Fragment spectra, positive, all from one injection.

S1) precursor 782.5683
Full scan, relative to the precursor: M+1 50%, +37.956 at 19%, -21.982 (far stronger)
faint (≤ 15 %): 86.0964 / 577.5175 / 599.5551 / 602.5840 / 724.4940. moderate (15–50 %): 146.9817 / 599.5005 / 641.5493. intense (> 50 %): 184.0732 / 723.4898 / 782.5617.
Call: Losses from the precursor: C2H8NO4P to 641.5493. Observed at 7.9 min. CE 23.

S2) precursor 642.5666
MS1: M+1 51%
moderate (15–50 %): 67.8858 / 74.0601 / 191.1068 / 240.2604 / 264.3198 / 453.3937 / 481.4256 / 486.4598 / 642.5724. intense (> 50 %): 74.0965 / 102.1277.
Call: Ion formula probably C38H76NO6+. Class: Glycerolipids. Observed at 7.9 min. CE 23.
Peaks: 191.1068: C12H15O2+; 453.3937: C28H53O4+; 481.4256: C30H57O4+; 642.5724: C38H76NO6+ precursor

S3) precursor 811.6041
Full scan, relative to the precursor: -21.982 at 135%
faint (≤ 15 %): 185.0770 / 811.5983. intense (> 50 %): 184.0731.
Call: Lipid PC 38:4 (C46H84NO8P, [M+H]+); chains and positions are not fixed. What was isolated is the M+1 isotope of that ion. Observed at 7.9 min. CE 23.

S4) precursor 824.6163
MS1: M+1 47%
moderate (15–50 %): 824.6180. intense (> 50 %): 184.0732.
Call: Likely formula C47H86NO8P ([M+H]+, ion C47H87NO8P+). Class: Glycerophospholipids. Observed at 7.9 min. CE 23.
Peaks: 184.0732: C5H15NO4P+; 824.6180: C47H87NO8P+ precursor

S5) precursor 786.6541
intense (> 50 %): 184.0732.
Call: Probably SM 40:2;O2, C45H89N2O6P, as [M+H]+. What was isolated is the M+1 isotope of that ion. The spectrum may be mixed. Observed at 8.0 min. CE 23.

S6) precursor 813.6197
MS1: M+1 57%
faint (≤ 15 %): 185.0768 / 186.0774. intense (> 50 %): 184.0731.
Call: Lipid PC 38:3 (C46H86NO8P, [M+H]+); chains and positions are not fixed. What was isolated is the M+1 isotope of that ion. Observed at 8.0 min. CE 23.

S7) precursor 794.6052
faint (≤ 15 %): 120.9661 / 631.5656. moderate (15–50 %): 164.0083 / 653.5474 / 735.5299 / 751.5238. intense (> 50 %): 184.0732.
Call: Probably PC O-38:5, C46H84NO7P, as [M+H]+. The spectrum may be mixed. Observed at 8.0 min. CE 23.
Peaks: 184.0732: C5H15NO4P+; 631.5656: C41H75O4+; 653.5474: C36H78O7P+; 735.5299: C43H76O7P+ loss of C3H9N

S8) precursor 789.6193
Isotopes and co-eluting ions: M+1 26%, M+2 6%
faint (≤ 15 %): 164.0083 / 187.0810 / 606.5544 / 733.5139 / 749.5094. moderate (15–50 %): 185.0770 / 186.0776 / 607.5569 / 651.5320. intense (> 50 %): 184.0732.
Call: Probably PC 36:1, C44H86NO8P, as [M+H]+. What was isolated is the M+1 isotope of that ion. Observed at 8.0 min. CE 23.

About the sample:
Sample origin: Homo sapiens
Mass spectrometer: Thermo Orbitrap Exploris 240
Preparation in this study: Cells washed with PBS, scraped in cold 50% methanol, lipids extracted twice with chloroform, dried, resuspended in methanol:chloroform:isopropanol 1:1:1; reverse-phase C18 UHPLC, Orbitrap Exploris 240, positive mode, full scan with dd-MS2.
This injection: strain: HFF-hTERT fibroblasts; time: 48 hours post infection; material: cultured fibroblast cells; treatment: mock infection; infection status: Uninfected
Dataset: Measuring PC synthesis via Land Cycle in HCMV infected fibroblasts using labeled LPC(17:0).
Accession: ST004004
